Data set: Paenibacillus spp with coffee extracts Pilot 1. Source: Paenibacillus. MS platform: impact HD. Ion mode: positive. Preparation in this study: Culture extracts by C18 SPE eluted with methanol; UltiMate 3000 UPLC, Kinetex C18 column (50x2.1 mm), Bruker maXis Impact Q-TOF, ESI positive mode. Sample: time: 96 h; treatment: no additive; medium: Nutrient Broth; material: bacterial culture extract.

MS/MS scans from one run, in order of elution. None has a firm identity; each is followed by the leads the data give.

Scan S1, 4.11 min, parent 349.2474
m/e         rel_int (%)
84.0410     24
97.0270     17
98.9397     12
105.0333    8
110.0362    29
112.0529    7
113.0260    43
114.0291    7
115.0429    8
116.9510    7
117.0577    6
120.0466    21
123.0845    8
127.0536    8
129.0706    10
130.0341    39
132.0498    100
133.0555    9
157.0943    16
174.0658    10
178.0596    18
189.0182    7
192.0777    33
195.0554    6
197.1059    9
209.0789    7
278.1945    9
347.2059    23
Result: By mass alone: 129.0706 C10H9+, 127.0536 C10H7+.

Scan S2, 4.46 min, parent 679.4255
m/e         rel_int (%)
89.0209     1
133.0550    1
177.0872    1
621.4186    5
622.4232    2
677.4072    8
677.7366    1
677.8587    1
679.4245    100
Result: Tentative composition C32H64NaO13+.

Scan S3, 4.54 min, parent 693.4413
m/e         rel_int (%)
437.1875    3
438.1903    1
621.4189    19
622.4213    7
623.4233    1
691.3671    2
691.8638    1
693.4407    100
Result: Likely CCCCCCCCCCOCCOCCOCCOCCOCCOCCOCCOCCOCCOCCOCCC(=O)O or a close isomer (C33H66O13, [M+Na]+). Confidence 0.70.
